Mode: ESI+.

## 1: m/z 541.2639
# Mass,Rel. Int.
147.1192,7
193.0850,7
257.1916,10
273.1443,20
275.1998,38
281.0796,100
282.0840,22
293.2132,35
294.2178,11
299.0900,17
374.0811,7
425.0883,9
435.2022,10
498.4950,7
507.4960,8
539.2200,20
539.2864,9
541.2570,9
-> Composition C27H41O11+; not identified further. A better scan would help confirm this. Elutes at 231 s.

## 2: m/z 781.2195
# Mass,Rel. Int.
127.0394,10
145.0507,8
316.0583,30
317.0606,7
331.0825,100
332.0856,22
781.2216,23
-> Ion formula probably C35H41O20+. Elutes at 228 s.
Annotated peaks: 781.2216 = C35H41O20+ (precursor) | 331.0825 = C17H15O7+ | 316.0583 = C16H12O7+• | 127.0394 = C6H7O3+

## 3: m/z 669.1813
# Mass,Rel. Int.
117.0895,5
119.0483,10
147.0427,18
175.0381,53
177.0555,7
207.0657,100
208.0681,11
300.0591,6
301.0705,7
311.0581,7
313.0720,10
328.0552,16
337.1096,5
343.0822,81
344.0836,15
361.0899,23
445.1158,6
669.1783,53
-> Ion formula probably C33H33O15+. A better scan would help confirm this. Elutes at 231 s.
Annotated peaks: 669.1783 = C33H33O15+ (precursor) | 343.0822 = C18H15O7+ | 313.0720 = C17H13O6+ | 301.0705 = C16H13O6+ | 207.0657 = C11H11O4+ | 177.0555 = C10H9O3+ | 119.0483 = C8H7O+
Candidates for C33H32O15 [M+H]+, with the chance of each: COc1cc(C=CC(=O)OCC2OC(Oc3cc4oc(-c5ccc(O)cc5)cc(=O)c4c(O)c3OC)C(O)C(O)C2O)cc(OC)c1O 0.10 | not listed 0.90

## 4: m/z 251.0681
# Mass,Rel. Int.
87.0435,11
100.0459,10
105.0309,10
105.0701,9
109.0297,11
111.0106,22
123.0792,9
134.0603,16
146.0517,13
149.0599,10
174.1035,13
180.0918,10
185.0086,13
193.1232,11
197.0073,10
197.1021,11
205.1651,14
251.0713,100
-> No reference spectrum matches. No confident formula. Small ions: 105.0701 C8H9+, 87.0435 C4H7O2+. Elutes at 227 s.

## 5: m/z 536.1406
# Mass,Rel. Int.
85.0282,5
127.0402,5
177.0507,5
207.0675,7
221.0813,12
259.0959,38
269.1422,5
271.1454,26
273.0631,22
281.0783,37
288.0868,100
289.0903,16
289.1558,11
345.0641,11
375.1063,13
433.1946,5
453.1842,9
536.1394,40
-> C24H26NO13+; most likely C24H25NO13 as [M+H]+. No structure assigned. A better scan would help confirm this. Elutes at 226 s.
Annotated peaks: 536.1394 = C24H26NO13+ (precursor) | 375.1063 = C19H19O8+ | 288.0868 = C15H14NO5+ | 273.0631 = C14H11NO5+• | 259.0959 = C15H15O4+ | 221.0813 = C12H13O4+ | 85.0282 = C4H5O2+

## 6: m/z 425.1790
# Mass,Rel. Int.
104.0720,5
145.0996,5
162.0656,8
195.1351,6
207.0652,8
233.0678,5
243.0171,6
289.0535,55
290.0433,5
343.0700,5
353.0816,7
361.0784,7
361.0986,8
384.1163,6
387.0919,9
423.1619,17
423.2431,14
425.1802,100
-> C19H30NaO9+; most likely C19H30O9 as [M+Na]+. No structure assigned. Elutes at 229 s.
Annotated peaks: 425.1802 = C19H30NaO9+ (precursor) | 289.0535 = C9H14NaO9+ | 207.0652 = C11H11O4+ | 195.1351 = C10H20NaO2+
Candidates for C19H30O9 [M+Na]+, with the chance of each: CC(C)=CCCC(C)=CCOC1OC(COC(=O)CC(=O)O)C(O)C(O)C1O 0.09 | C=CC(C)(CCC=C(C)C)OC1OC(COC(=O)CC(=O)O)C(O)C(O)C1O 0.07 | not listed 0.84

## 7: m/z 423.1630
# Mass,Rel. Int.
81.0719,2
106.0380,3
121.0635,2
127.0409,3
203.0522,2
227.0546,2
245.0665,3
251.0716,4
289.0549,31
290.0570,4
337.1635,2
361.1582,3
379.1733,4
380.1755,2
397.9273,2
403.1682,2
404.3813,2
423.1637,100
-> C19H28NaO9+; most likely C19H28O9 as [M+Na]+. No structure assigned. Class: Prenol lipids. Elutes at 227 s.
Annotated peaks: 423.1637 = C19H28NaO9+ (precursor) | 379.1733 = C18H28NaO7+ (loss of CO2) | 337.1635 = C16H26NaO6+ (loss of C3H2O3) | 289.0549 = C11H13O9+ | 245.0665 = C10H13O7+ | 227.0546 = C10H11O6+ | 203.0522 = C6H12NaO6+ | 121.0635 = C6H10NaO+

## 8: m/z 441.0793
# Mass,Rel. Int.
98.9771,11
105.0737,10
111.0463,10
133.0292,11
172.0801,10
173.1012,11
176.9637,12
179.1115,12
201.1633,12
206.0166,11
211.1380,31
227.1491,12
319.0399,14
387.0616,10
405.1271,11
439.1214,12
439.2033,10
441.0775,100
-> Ion formula probably C20H18NaO10+. A better scan would help confirm this. Elutes at 227 s.

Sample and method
Sample origin: Citrus sinensis
MS platform: maXis 4G
Preparation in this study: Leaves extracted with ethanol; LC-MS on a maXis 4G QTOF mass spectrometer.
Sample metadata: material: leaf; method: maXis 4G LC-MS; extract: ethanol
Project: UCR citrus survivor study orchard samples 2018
